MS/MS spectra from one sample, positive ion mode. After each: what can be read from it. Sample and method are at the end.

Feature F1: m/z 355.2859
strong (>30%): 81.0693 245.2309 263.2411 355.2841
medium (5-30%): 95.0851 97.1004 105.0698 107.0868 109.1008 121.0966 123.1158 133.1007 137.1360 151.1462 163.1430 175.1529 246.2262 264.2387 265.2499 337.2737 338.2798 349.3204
The ion is C21H39O4+. This scan alone may not settle the call. Some main peaks are unassigned, so the spectrum may be mixed. Retention time: 404 s.

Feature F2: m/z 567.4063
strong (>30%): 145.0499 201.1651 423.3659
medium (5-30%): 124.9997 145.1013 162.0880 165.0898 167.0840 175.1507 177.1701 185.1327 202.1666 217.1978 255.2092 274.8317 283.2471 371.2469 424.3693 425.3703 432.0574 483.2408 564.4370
Tentative composition C36H55O5+. Retention time: 415 s.

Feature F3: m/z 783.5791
strong (>30%): 355.2654 [C24H35O2+] 357.2768 [C24H37O2+]
medium (5-30%): 121.1035 184.0716 213.1631 [C16H21+] 215.1816 229.1976 247.1698 [C16H23O2+] 264.2842 337.1978 [C26H25+] 340.2693 356.2662 358.2866 [C24H38O2+•] 373.2768 [C24H37O3+] 374.2691 375.3055 [C28H39+] 729.5424 [C48H73O5+ (loss of 3 H2O)] 730.5499 747.5454 748.5586 [C48H76O6+•] 765.5724 [C48H77O7+ (loss of H2O)] 783.5714 [precursor]
[M+H]+ of C48H78O8; a weak lead is CC(CCC(=O)O)C1CCC2C3C(O)CC4CC(OC(=O)CCC(C)C5CCC6C7C(O)CC8CC(O)CCC8(C)C7CC(O)C56C)CCC4(C)C3CCC12C or something close to it. Likely class: Steroids and steroid derivatives. Confidence 0.51. Retention time: 402 s.
Candidates for C48H78O8 [M+H]+, with the chance of each: CC(CCC(=O)O)C1CCC2C3C(O)CC4CC(OC(=O)CCC(C)C5CCC6C7C(O)CC8CC(O)CCC8(C)C7CC(O)C56C)CCC4(C)C3CCC12C 0.24 | CC(CCC(=O)OC(=O)CCC(C)C1CCC2C3C(O)CC4CC(O)CCC4(C)C3CC(O)C12C)C1CCC2C3C(O)CC4CC(O)CCC4(C)C3CCC12C 0.14 | CC(CCC(=O)OC1CCC2(C)C(C1)CC(O)C1C2CC(O)C2(C)C(C(C)CCC(=O)O)CCC12)C1CCC2C3CCC4CC(O)CCC4(C)C3CC(O)C12C 0.14 | CC(CCC(=O)OC1CCC2(C)C(C1)CC(O)C1C2CC(O)C2(C)C(C(C)CCC(=O)O)CCC12)C1CCC2C3C(O)CC4CC(O)CCC4(C)C3CCC12C 0.09 | other 0.39

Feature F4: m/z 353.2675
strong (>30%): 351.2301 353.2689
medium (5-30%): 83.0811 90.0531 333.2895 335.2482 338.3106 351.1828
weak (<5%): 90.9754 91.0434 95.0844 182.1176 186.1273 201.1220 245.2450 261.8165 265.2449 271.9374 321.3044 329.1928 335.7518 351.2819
Tentative composition C21H37O4+. This scan alone may not settle the call. Retention time: 422 s.

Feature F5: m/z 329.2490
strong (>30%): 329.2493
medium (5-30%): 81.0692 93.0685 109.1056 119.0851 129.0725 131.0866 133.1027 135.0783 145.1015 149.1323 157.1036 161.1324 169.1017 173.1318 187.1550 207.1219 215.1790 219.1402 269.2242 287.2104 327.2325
The ion is C22H33O2+. Retention time: 420 s.

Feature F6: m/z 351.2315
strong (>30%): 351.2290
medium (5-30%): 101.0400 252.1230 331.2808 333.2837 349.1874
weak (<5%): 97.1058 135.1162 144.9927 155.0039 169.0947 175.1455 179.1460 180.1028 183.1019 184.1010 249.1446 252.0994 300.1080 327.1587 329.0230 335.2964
The ion is C22H32NaO2+. This ion alone may not settle the call. Retention time: 421 s.

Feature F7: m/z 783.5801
strong (>30%): 355.2657 [C24H35O2+] 357.2775 [C24H37O2+] 358.2853 [C24H38O2+•]
medium (5-30%): 161.1331 [C12H17+] 184.0772 215.1711 221.1515 236.2366 247.1668 264.2675 273.1876 339.2697 [C24H35O+] 358.2392 373.2766 [C24H37O3+] 374.2577 449.1987 711.5328 [C48H71O4+ (loss of H8O4)] 729.5460 [C48H73O5+ (loss of 3 H2O)] 730.5417 [C44H74O8+•] 747.5536 [C48H75O6+ (loss of 2 H2O)] 765.5669 [C48H77O7+ (loss of H2O)] 766.6620
[M+H]+ of C48H78O8; a weak lead is CC(CCC(=O)O)C1CCC2C3C(O)CC4CC(OC(=O)CCC(C)C5CCC6C7C(O)CC8CC(O)CCC8(C)C7CC(O)C56C)CCC4(C)C3CCC12C or something close to it. Likely class: Steroids and steroid derivatives. Confidence 0.51. Retention time: 418 s.
Candidates for C48H78O8 [M+H]+, with the chance of each: CC(CCC(=O)O)C1CCC2C3C(O)CC4CC(OC(=O)CCC(C)C5CCC6C7C(O)CC8CC(O)CCC8(C)C7CC(O)C56C)CCC4(C)C3CCC12C 0.30 | CC(CCC(=O)OC(=O)CCC(C)C1CCC2C3C(O)CC4CC(O)CCC4(C)C3CC(O)C12C)C1CCC2C3C(O)CC4CC(O)CCC4(C)C3CCC12C 0.19 | CC(CCC(=O)OC1CCC2(C)C(C1)CC(O)C1C2CC(O)C2(C)C(C(C)CCC(=O)O)CCC12)C1CCC2C3C(O)CC4CC(O)CCC4(C)C3CCC12C 0.11 | CC(CCC(=O)OC1CCC2(C)C(C1)CC(O)C1C2CC(O)C2(C)C(C(C)CCC(=O)O)CCC12)C1CCC2C3CCC4CC(O)CCC4(C)C3CC(O)C12C 0.10 | other 0.30

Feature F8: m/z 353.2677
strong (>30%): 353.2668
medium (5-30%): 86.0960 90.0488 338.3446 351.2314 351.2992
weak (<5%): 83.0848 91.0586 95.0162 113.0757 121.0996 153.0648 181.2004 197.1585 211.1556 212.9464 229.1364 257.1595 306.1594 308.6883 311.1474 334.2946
Low-mass fragments fit 86.0960 C5H12N+, 83.0848 C6H11+. Retention time: 424 s.

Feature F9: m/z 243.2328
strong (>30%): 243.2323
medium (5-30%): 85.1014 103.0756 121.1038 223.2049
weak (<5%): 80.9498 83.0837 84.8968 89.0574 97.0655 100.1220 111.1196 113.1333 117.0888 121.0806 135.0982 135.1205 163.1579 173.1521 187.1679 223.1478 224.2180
C15H31O2+; most likely C15H30O2 as [M+H]+. No structure assigned. Retention time: 425 s.

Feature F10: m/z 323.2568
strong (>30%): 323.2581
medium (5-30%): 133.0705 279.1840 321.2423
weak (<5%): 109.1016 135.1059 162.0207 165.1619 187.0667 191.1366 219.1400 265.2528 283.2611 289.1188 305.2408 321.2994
The ion is C20H35O3+. This scan alone may not settle the call. Retention time: 421 s.

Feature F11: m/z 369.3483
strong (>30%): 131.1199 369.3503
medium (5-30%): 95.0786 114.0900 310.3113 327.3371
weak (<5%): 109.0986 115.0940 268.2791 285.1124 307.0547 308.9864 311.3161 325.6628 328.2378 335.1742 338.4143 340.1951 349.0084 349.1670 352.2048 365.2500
Tentative composition C22H45N2O2+. Retention time: 400 s.

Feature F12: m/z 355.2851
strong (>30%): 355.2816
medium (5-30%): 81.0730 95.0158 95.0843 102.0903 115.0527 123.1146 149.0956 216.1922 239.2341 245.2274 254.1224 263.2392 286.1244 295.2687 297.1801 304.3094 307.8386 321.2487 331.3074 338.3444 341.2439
Tentative composition C21H39O4+. Retention time: 401 s.

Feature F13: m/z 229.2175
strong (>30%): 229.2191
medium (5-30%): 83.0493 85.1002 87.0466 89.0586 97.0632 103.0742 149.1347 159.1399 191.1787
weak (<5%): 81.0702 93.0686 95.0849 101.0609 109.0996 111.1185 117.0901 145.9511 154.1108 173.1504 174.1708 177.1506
Low-mass fragments fit 101.0609 C5H9O2+. Retention time: 408 s.

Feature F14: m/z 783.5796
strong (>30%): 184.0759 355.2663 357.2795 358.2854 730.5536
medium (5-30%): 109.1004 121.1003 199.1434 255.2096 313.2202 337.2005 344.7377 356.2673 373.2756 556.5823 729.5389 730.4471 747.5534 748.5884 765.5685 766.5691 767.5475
Neutral losses: H2O to 765.5685. Retention time: 403 s.

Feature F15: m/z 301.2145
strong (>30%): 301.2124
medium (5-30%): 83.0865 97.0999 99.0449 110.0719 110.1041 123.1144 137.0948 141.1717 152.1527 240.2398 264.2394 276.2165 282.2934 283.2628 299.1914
The ion is C18H30NaO2+. This ion alone may not settle the call. Retention time: 408 s.

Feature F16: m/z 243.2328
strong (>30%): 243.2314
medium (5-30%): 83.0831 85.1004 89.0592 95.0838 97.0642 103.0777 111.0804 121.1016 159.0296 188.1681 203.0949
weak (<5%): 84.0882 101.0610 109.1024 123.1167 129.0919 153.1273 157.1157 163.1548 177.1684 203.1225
C15H31O2+; most likely C15H30O2 as [M+H]+. No structure assigned. Retention time: 423 s.

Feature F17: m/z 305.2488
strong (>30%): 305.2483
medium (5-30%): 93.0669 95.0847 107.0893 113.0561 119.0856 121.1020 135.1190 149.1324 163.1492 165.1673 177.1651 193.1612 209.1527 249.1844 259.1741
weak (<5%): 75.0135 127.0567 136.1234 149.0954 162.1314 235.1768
The ion is C20H33O2+. Retention time: 420 s.

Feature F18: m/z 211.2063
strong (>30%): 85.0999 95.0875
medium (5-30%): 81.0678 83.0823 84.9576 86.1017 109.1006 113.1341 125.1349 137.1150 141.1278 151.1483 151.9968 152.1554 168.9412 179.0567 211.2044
C14H27O+; most likely C14H26O as [M+H]+. No structure assigned. Retention time: 411 s.

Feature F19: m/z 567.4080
strong (>30%): 423.3634 [C30H47O+] 424.3623
medium (5-30%): 95.0816 144.0814 145.0513 159.1168 [C12H15+] 163.1507 165.0927 165.1225 175.1466 201.1654 [C15H21+] 228.1850 233.1910 [C16H25O+] 243.2159 269.2299 283.2372 303.1685 337.1107 465.2552 523.3876 564.4474 567.4058 [precursor]
The ion is C36H55O5+. This scan alone may not settle the call. Confidence 0.96. Retention time: 417 s.
Candidates, with the chance of each: Bevirimat, C=C(C)C1CCC2(C(=O)O)CCC3(C)C(CCC4C5(C)CCC(OC(=O)CC(C)(C)C(=O)O)C(C)(C)C5CCC43C)C12 as [M+H-H2O]+ 0.06 | CC(C)C(O)CCC(C)C1CCC2C3C(OC(=O)c4ccccc4)CC4CC5(CCC4(C)C3CCC12C)OCCO5 as [M+H]+ 0.05 | other 0.89

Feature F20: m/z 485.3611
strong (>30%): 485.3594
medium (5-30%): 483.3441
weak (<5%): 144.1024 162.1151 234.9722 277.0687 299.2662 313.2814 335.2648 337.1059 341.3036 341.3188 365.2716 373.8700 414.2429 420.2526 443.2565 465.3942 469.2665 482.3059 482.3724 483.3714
Tentative composition C31H49O4+. This scan alone may not settle the call. Retention time: 411 s.

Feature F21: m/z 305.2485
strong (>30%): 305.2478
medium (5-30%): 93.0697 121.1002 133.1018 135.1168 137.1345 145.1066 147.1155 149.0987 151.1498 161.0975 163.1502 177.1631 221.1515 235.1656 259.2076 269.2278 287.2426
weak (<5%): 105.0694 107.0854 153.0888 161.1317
The ion is C20H33O2+. Retention time: 426 s.

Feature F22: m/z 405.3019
strong (>30%): 151.0754 [C9H11O2+]
medium (5-30%): 84.0818 123.0792 135.1006 [C6H15O3+] 152.0783 153.0829 175.1068 191.1049 217.1114 349.0660 351.2746 362.2294 387.2942 388.2977 [C25H40O3+•] 402.7911 403.2959
weak (<5%): 95.0890 122.0245 178.0878 198.9947 367.3053 380.2110
[M+H]+ of C25H40O4; a weak lead is 11'-Carboxy-gamma-chromanol, Cc1c(O)cc2c(c1C)OC(C)(CCCC(C)CCCC(C)CCC(=O)O)CC2 or something close to it. Confidence 0.68. Retention time: 403 s.
Candidates for C25H40O4 [M+H]+, with the chance of each: 11'-Carboxy-gamma-chromanol, Cc1c(O)cc2c(c1C)OC(C)(CCCC(C)CCCC(C)CCC(=O)O)CC2 0.68 | other 0.32

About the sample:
Species: Homo sapiens
MS platform: impact
Clinical group: healthy
Method: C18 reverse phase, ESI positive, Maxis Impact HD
Extract: ethanol-water (9:1)
Material: feces
Time: day 24
Project: Malawi Legume Study
